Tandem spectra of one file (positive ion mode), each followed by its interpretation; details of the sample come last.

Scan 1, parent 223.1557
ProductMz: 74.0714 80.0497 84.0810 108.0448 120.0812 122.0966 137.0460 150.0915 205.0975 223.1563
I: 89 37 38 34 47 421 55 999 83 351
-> Best ion formula, uncertain: C11H19N4O+. Observed at 1.5 min.
Peaks:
223.1563 C11H19N4O+ (precursor)
150.0915 C9H12NO+ (C2H7N3 lost)
137.0460 C5H5N4O+ (C6H14 lost)
122.0966 C8H12N+
120.0812 C8H10N+

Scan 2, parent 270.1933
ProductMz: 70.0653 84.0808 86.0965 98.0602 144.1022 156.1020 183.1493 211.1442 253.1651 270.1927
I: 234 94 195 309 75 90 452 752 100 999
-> [M+H]+ of C12H23N5O2; a weak lead is cyclo(L-Leu-Arg), CC(C)CC1NC(=O)C(CCCNC(=N)N)NC1=O or something close to it. Observed at 3.0 min.
Peaks:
270.1927 C12H24N5O2+ (precursor)
253.1651 C12H21N4O2+ (NH3 lost)
211.1442 C11H19N2O2+ (CH5N3 lost)
183.1493 C10H19N2O+ (C2H5N3O lost)
156.1020 C8H14NO2+
144.1022 C7H14NO2+
98.0602 C5H8NO+
86.0965 C5H12N+
84.0808 C5H10N+
70.0653 C4H8N+
Candidates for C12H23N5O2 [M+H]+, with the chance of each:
cyclo(L-Leu-Arg), CC(C)CC1NC(=O)C(CCCNC(=N)N)NC1=O (0.44)
CCC(C)C1NC(=O)C(CCCNC(=N)N)NC1=O (in silico) (0.07)
not listed (0.49)

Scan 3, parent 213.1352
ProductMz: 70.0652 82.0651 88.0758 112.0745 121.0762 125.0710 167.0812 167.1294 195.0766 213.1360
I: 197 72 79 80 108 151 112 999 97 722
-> C9H17N4O2+; most likely C9H16N4O2 as [M+H]+. No structure assigned. Observed at 1.8 min.
Peaks:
213.1360 C9H17N4O2+ (precursor)
167.1294 C8H15N4+ (CH2O2 lost)
167.0812 C8H11N2O2+ (CH6N2 lost)
125.0710 C6H9N2O+ (C3H8N2O lost)
121.0762 C7H9N2+ (C2H8N2O2 lost)
88.0758 C4H10NO+
82.0651 C5H8N+
70.0652 C4H8N+

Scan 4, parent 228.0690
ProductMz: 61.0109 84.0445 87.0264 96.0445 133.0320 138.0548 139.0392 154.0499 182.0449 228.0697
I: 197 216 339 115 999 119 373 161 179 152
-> Best ion formula, uncertain: C10H14NO3S+. Observed at 2.3 min.
Peaks:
228.0697 C10H14NO3S+ (precursor)
154.0499 C7H8NO3+ (C3H6S lost)
139.0392 C7H7O3+ (C3H7NS lost)
138.0548 C7H8NO2+ (C3H6OS lost)
133.0320 C5H9O2S+ (C5H5NO lost)
96.0445 C5H6NO+
87.0264 C4H7S+
84.0445 C4H6NO+
61.0109 C2H5S+
Candidates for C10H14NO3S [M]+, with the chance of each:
CSCCC(C(=O)O)[n+]1cccc(O)c1 (in silico) (0.21)
not listed (0.79)

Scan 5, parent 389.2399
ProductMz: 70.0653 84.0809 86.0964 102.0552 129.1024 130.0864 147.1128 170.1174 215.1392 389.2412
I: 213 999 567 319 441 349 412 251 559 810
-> [M+H]+ of C17H32N4O6; a weak lead is glutamylleucyllysine, CC(C)CC(NC(=O)C(N)CCC(=O)O)C(=O)NC(CCCCN)C(=O)O or something close to it. Observed at 1.8 min.
Peaks:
389.2412 C17H33N4O6+ (precursor)
215.1392 C10H19N2O3+
170.1174 C9H16NO2+
147.1128 C6H15N2O2+
130.0864 C6H12NO2+
129.1024 C6H13N2O+
102.0552 C4H8NO2+
86.0964 C5H12N+
84.0809 C5H10N+
70.0653 C4H8N+
Candidates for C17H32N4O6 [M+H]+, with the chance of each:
glutamylleucyllysine, CC(C)CC(NC(=O)C(N)CCC(=O)O)C(=O)NC(CCCCN)C(=O)O (0.21)
leucylglutamyllysine, CC(C)CC(N)C(=O)NC(CCC(=O)O)C(=O)NC(CCCCN)C(=O)O (0.09)
glutamylisoleucyllysine, CCC(C)C(NC(=O)C(N)CCC(=O)O)C(=O)NC(CCCCN)C(=O)O (0.06)
IEK, CCC(C)C(N)C(=O)NC(CCC(=O)O)C(=O)NC(CCCCN)C(=O)O (0.04)
not listed (0.60)

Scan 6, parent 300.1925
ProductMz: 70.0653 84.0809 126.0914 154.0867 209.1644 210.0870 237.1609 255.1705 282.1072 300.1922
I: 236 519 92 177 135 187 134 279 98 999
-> Losses from the precursor: CH3NO to 255.1705. Small ions: 154.0867 C8H12NO2+, 126.0914 C7H12NO+, 84.0809 C5H10N+, 70.0653 C4H8N+. Often a marker: 84.0809 (lysine or pipecolate immonium), 70.0653 (proline immonium); isomers are possible. Candidate ion formulas, none certain: C14H26N3O4+ (score 0.39, explains 89%). Observed at 1.7 min.

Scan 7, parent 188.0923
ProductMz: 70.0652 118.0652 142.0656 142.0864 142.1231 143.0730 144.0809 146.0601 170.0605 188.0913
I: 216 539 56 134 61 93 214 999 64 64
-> Best ion formula, uncertain: C8H14NO4+. Some main peaks are unassigned, so the spectrum may be mixed. Observed at 2.3 min.

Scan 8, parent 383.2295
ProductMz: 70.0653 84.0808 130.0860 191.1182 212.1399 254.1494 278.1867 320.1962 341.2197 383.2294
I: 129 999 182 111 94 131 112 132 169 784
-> C18H31N4O5+; most likely C18H30N4O5 as [M+H]+. No structure assigned. Observed at 2.6 min.
Peaks:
383.2294 C18H31N4O5+ (precursor)
320.1962 C17H26N3O3+ (CH5NO2 lost)
278.1867 C15H24N3O2+
254.1494 C12H20N3O3+
212.1399 C10H18N3O2+
191.1182 C11H15N2O+
130.0860 C6H12NO2+
84.0808 C5H10N+
70.0653 C4H8N+

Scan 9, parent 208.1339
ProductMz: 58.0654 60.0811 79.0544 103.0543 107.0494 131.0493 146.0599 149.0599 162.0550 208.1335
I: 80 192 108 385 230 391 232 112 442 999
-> Composition C12H18NO2+; not identified further. Observed at 2.2 min.
Peaks:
208.1335 C12H18NO2+ (precursor)
149.0599 C9H9O2+ (C3H9N lost)
146.0599 C9H8NO+ (C3H10O lost)
131.0493 C9H7O+ (C3H11NO lost)
107.0494 C7H7O+
103.0543 C8H7+
79.0544 C6H7+
60.0811 C3H10N+
58.0654 C3H8N+

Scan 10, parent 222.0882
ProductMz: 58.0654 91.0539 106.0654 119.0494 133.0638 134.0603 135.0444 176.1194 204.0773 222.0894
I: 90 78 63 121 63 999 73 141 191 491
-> C10H12N3O3+; most likely C10H11N3O3 as [M+H]+. No structure assigned. Observed at 2.1 min.
Peaks:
222.0894 C10H12N3O3+ (precursor)
204.0773 C10H10N3O2+ (H2O lost)
135.0444 C8H7O2+ (C2H5N3O lost)
134.0603 C8H8NO+ (C2H4N2O2 lost)
119.0494 C8H7O+
106.0654 C7H8N+
91.0539 C7H7+
58.0654 C3H8N+

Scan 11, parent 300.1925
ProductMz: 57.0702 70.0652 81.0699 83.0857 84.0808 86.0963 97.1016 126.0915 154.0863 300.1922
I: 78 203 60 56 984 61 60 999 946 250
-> C14H26N3O4+; most likely C14H25N3O4 as [M+H]+. No structure assigned. Observed at 2.6 min.
Peaks:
300.1922 C14H26N3O4+ (precursor)
154.0863 C8H12NO2+
126.0915 C7H12NO+
97.1016 C7H13+
86.0963 C5H12N+
84.0808 C5H10N+
83.0857 C6H11+
81.0699 C6H9+
70.0652 C4H8N+
57.0702 C4H9+

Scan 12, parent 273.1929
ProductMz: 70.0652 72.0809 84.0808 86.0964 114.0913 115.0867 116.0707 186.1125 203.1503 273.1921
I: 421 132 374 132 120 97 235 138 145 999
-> C12H25N4O3+; most likely C12H24N4O3 as [M+H]+. No structure assigned. Observed at 2.5 min.
Peaks:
273.1921 C12H25N4O3+ (precursor)
203.1503 C8H19N4O2+ (C4H6O lost)
186.1125 C9H16NO3+ (C3H9N3 lost)
116.0707 C5H10NO2+
115.0867 C5H11N2O+
114.0913 C6H12NO+
86.0964 C5H12N+
84.0808 C5H10N+
72.0809 C4H10N+
70.0652 C4H8N+
Candidates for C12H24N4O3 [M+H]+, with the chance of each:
CCCC(=O)NC(CCCNC(=NC)NC)C(=O)O (0.48)
not listed (0.52)

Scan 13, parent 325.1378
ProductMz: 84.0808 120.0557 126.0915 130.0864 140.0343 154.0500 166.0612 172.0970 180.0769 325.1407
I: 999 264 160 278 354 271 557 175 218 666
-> Small ions: 172.0970 C8H14NO3+, 154.0500 C7H8NO3+, 140.0343 C6H6NO3+, 130.0864 C6H12NO2+, 126.0915 C7H12NO+, 120.0557 C6H6N3+, 84.0808 C5H10N+. Often a marker: 84.0808 (lysine or pipecolate immonium); isomers are possible. Observed at 2.9 min.

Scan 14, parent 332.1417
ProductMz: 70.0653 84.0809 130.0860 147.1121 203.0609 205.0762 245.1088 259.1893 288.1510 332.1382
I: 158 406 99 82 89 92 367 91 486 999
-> Losses from the precursor: CO2 to 288.1510. Candidate ion formulas, none certain: C17H19FN3O3+ (score 0.57, explains 83%). The first would be C17H18FN3O3 as [M+H]+. If C17H19FN3O3+: main product ions: 288.1510 C16H19FN3O+, 245.1088 C14H14FN2O+, 205.0762 C14H9N2+, 130.0860 C6H12NO2+, 84.0809 C5H10N+, 70.0653 C4H8N+. Observed at 1.4 min.

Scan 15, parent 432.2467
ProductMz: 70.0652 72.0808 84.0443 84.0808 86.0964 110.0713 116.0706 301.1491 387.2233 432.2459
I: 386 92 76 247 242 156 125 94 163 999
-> Small ions: 116.0706 C5H10NO2+, 110.0713 C5H8N3+, 86.0964 C5H12N+, 84.0808 C5H10N+, 84.0443 C4H6NO+, 72.0808 C4H10N+, 70.0652 C4H8N+. Often a marker: 110.0713 (histidine immonium), 86.0964 (leucine or isoleucine immonium), 84.0808 (lysine or pipecolate immonium); isomers are possible. Observed at 3.0 min.

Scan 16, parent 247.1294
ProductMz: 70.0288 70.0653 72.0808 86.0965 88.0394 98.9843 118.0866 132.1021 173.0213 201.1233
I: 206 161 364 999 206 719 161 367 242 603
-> C10H19N2O5+; most likely C10H18N2O5 as [M+H]+. No structure assigned. This scan alone may not settle the call. Observed at 2.2 min.
Peaks:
201.1233 C9H17N2O3+ (CH2O2 lost)
132.1021 C6H14NO2+
118.0866 C5H12NO2+
88.0394 C3H6NO2+
86.0965 C5H12N+
72.0808 C4H10N+
70.0653 C4H8N+
70.0288 C3H4NO+
Candidates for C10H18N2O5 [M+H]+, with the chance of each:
beta-Aspartylleucine, CC(C)CC(NC(=O)CC(N)C(=O)O)C(=O)O (0.38)
Asp-Ile, CCC(C)C(NC(=O)C(N)CC(=O)O)C(=O)O (0.03)
not listed (0.59)

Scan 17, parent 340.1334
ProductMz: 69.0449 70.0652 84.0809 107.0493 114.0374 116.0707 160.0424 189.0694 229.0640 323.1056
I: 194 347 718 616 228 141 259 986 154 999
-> Tentatively CC1(C)SC(CNC(=O)C(N)c2ccc(O)cc2)NC1C(=O)O (C15H21N3O4S, [M+H]+). Class: Carboxylic acids and derivatives. Observed at 2.9 min.
Peaks:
323.1056 C15H19N2O4S+ (NH3 lost)
229.0640 C9H13N2O3S+
189.0694 C7H13N2O2S+
160.0424 C6H10NO2S+
116.0707 C5H10NO2+
114.0374 C5H8NS+
107.0493 C7H7O+
84.0809 C5H10N+
70.0652 C4H8N+
69.0449 C3H5N2+
Candidates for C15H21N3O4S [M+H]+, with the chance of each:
CC1(C)SC(CNC(=O)C(N)c2ccc(O)cc2)NC1C(=O)O (0.65)
not listed (0.35)

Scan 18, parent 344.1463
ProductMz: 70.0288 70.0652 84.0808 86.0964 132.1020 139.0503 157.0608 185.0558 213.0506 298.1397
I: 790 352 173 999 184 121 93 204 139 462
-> Best ion formula, uncertain: C14H22N3O7+. This ion alone may not settle the call. Observed at 3.0 min.
Peaks:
298.1397 C13H20N3O5+ (CH2O2 lost)
213.0506 C8H9N2O5+
185.0558 C7H9N2O4+
157.0608 C6H9N2O3+
139.0503 C6H7N2O2+
132.1020 C6H14NO2+
86.0964 C5H12N+
84.0808 C5H10N+
70.0652 C4H8N+
70.0288 C3H4NO+

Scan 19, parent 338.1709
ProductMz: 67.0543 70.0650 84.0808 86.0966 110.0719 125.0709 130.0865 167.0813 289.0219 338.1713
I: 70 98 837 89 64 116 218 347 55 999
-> Best ion formula, uncertain: C16H24N3O5+. Observed at 2.5 min.
Peaks:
338.1713 C16H24N3O5+ (precursor)
167.0813 C8H11N2O2+
130.0865 C6H12NO2+
125.0709 C6H9N2O+
110.0719 C5H8N3+
86.0966 C5H12N+
84.0808 C5H10N+
70.0650 C4H8N+
67.0543 C5H7+

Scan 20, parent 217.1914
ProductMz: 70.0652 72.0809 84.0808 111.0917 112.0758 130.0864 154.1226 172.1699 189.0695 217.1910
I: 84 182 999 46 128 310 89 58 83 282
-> Tentatively CCCC(C)NC(CCCCN)C(=O)O (C11H24N2O2, [M+H]+). Class: Carboxylic acids and derivatives. Observed at 1.2 min.
Peaks:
217.1910 C11H25N2O2+ (precursor)
172.1699 C10H22NO+ (CH3NO lost)
154.1226 C9H16NO+ (C2H9NO lost)
130.0864 C6H12NO2+ (C5H13N lost)
112.0758 C6H10NO+
111.0917 C6H11N2+
84.0808 C5H10N+
72.0809 C4H10N+
70.0652 C4H8N+
Candidates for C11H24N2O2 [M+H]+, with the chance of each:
CCCC(C)NC(CCCCN)C(=O)O (0.54)
2-amino-6-(pentan-2-ylamino)hexanoic acid, CCCC(C)NCCCCC(N)C(=O)O (0.05)
not listed (0.41)

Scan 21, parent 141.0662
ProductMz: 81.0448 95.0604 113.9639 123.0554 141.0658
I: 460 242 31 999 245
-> Tentatively imidazole propionate, O=C(O)CCc1c[nH]cn1 (C6H8N2O2, [M+H]+). Class: Azoles. Observed at 1.1 min.
Peaks:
141.0658 C6H9N2O2+ (precursor)
123.0554 C6H7N2O+ (H2O lost)
95.0604 C5H7N2+ (CH2O2 lost)
81.0448 C4H5N2+ (C2H4O2 lost)
Candidates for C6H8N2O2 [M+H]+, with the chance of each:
imidazole propionate, O=C(O)CCc1c[nH]cn1 (0.53)
2-(1,2-dihydropyrazin-2-yl)acetic acid, O=C(O)CC1C=NC=CN1 (0.05)
not listed (0.42)

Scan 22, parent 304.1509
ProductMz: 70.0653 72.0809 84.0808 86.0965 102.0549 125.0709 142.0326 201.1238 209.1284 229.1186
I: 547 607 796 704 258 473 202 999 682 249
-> Best ion formula, uncertain: C12H22N3O6+. Observed at 2.0 min.
Peaks:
229.1186 C10H17N2O4+ (C2H5NO2 lost)
209.1284 C11H17N2O2+ (CH5NO4 lost)
201.1238 C9H17N2O3+
125.0709 C6H9N2O+
102.0549 C4H8NO2+
86.0965 C5H12N+
84.0808 C5H10N+
72.0809 C4H10N+
70.0653 C4H8N+
Candidates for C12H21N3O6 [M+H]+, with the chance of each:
gamma-Glu-Val-Gly, CC(C)C(NC(=O)CCC(N)C(=O)O)C(=O)NCC(=O)O (0.14)
Glu-Val-Gly, CC(C)C(NC(=O)C(N)CCC(=O)O)C(=O)NCC(=O)O (0.07)
Val-Glu-Gly, CC(C)C(N)C(=O)NC(CCC(=O)O)C(=O)NCC(=O)O (0.06)
Asp-Ile-Gly, CCC(C)C(NC(=O)C(N)CC(=O)O)C(=O)NCC(=O)O (0.05)
Ile-Asp-Gly, CCC(C)C(N)C(=O)NC(CC(=O)O)C(=O)NCC(=O)O (0.05)
not listed (0.63)

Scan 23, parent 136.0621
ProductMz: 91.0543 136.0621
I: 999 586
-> Composition C5H6N5+; not identified further. Some main peaks are unassigned, so the spectrum may be mixed. Observed at 1.5 min.

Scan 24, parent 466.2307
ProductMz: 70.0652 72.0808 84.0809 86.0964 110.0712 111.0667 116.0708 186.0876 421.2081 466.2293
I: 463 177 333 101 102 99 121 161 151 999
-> Losses from the precursor: CH3NO to 421.2081. Small ions: 116.0708 C5H10NO2+, 111.0667 C4H7N4+, 110.0712 C5H8N3+, 86.0964 C5H12N+, 84.0809 C5H10N+, 72.0808 C4H10N+, 70.0652 C4H8N+. Often a marker: 110.0712 (histidine immonium), 86.0964 (leucine or isoleucine immonium), 84.0809 (lysine or pipecolate immonium); isomers are possible. Candidate ion formulas, none certain: C21H32N5O7+ (score 0.23, explains 100%). Observed at 3.1 min.

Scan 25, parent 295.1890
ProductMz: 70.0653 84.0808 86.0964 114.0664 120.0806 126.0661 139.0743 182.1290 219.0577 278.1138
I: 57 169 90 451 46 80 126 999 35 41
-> Small ions: 126.0661 C5H8N3O+, 114.0664 C4H8N3O+, 86.0964 C5H12N+, 84.0808 C5H10N+, 70.0653 C4H8N+. Often a marker: 84.0808 (lysine or pipecolate immonium); isomers are possible. Observed at 2.7 min.

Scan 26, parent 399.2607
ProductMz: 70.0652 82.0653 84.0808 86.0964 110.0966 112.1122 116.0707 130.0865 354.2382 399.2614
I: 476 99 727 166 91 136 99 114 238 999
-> Losses from the precursor: CH3NO to 354.2382. Small ions: 130.0865 C6H12NO2+, 116.0707 C5H10NO2+, 112.1122 C7H14N+, 110.0966 C7H12N+, 86.0964 C5H12N+, 84.0808 C5H10N+, 82.0653 C5H8N+, 70.0652 C4H8N+. Often a marker: 86.0964 (leucine or isoleucine immonium), 84.0808 (lysine or pipecolate immonium), 70.0652 (proline immonium); isomers are possible. Candidate ion formulas, none certain: C19H35N4O5+ (score 0.44, explains 100%). Observed at 2.9 min.

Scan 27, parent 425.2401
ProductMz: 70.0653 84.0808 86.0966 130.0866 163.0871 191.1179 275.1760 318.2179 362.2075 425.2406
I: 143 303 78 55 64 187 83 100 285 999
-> C20H33N4O6+; most likely C20H32N4O6 as [M+H]+. No structure assigned. Observed at 1.6 min.
Peaks:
425.2406 C20H33N4O6+ (precursor)
362.2075 C19H28N3O4+ (CH5NO2 lost)
318.2179 C18H28N3O2+
275.1760 C16H23N2O2+
191.1179 C11H15N2O+
163.0871 C9H11N2O+
130.0866 C6H12NO2+
86.0966 C5H12N+
84.0808 C5H10N+
70.0653 C4H8N+

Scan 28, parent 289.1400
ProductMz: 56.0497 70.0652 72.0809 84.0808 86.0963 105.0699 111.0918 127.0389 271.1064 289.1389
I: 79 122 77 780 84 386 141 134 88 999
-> Composition C12H21N2O6+; not identified further. This scan alone may not settle the call. Observed at 2.4 min.
Peaks:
289.1389 C12H21N2O6+ (precursor)
127.0389 C6H7O3+
111.0918 C6H11N2+
105.0699 C8H9+
86.0963 C5H12N+
84.0808 C5H10N+
72.0809 C4H10N+
70.0652 C4H8N+
56.0497 C3H6N+
Candidates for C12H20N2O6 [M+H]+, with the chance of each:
NCCCCC(NC(=O)CCCC(=O)C(=O)O)C(=O)O (in silico) (0.08)
CC(=O)NCCCC(NC(=O)CCCC(=O)O)C(=O)O (in silico) (0.03)
not listed (0.89)

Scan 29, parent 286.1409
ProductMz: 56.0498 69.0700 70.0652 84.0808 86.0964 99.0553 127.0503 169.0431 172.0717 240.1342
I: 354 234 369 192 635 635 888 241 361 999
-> Best ion formula, uncertain: C12H20N3O5+. Observed at 3.0 min.
Peaks:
240.1342 C11H18N3O3+ (CH2O2 lost)
172.0717 C6H10N3O3+
127.0503 C5H7N2O2+
99.0553 C4H7N2O+
86.0964 C5H12N+
84.0808 C5H10N+
70.0652 C4H8N+
69.0700 C5H9+
56.0498 C3H6N+

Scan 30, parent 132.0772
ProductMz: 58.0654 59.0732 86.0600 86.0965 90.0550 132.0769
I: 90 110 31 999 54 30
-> Composition C4H10N3O2+; not identified further. Some main peaks are unassigned, so the spectrum may be mixed. Observed at 1.1 min.

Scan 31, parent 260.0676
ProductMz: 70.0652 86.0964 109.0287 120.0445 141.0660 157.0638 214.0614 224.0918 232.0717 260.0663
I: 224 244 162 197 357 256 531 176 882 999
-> C12H10N3O4+; most likely C12H9N3O4 as [M+H]+. No structure assigned. Observed at 3.0 min.
Peaks:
260.0663 C12H10N3O4+ (precursor)
232.0717 C11H10N3O3+ (CO lost)
214.0614 C11H8N3O2+ (CH2O2 lost)
157.0638 C9H7N3+•
120.0445 C7H6NO+
109.0287 C6H5O2+
Candidates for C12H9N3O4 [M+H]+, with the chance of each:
6-(1,3-benzodioxol-5-ylamino)pyrazine-2-carboxylic acid, O=C(O)c1cncc(Nc2ccc3c(c2)OCO3)n1 (0.18)
not listed (0.82)

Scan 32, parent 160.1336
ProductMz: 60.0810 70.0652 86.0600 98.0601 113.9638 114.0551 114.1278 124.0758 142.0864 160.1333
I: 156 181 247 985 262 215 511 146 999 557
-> Composition C8H18NO2+; not identified further. Class: Carboxylic acids and derivatives. Observed at 1.1 min.
Peaks:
160.1333 C8H18NO2+ (precursor)
114.1278 C7H16N+ (CH2O2 lost)
98.0601 C5H8NO+ (C3H10O lost)
86.0600 C4H8NO+ (C4H10O lost)
70.0652 C4H8N+ (C4H10O2 lost)
60.0810 C3H10N+

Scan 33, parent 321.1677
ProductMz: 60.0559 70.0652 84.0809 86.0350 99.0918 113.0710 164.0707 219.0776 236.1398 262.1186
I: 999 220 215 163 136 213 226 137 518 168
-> Small ions: 113.0710 C5H9N2O+, 99.0918 C5H11N2+, 84.0809 C5H10N+, 70.0652 C4H8N+. Often a marker: 84.0809 (lysine or pipecolate immonium), 70.0652 (proline immonium); isomers are possible. Candidate ion formulas, none certain: C14H21N6O3+ (score 0.34, explains 95%). Observed at 1.6 min.

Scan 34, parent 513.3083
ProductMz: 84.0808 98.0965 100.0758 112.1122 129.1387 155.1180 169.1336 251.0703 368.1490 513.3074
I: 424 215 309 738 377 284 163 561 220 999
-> Small ions: 169.1336 C9H17N2O+, 155.1180 C8H15N2O+, 129.1387 C7H17N2+, 112.1122 C7H14N+, 100.0758 C5H10NO+, 98.0965 C6H12N+, 84.0808 C5H10N+. Often a marker: 84.0808 (lysine or pipecolate immonium); isomers are possible. Candidate ion formulas, none certain: C28H41N4O5+ (score 0.46, explains 100%). Observed at 2.7 min.

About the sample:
Sample origin: Mus musculus
Acquired on: Q Exactive
Sample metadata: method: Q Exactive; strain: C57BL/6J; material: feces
Study: Hyperglycemic Gut Antibiotic Resilience
Tags: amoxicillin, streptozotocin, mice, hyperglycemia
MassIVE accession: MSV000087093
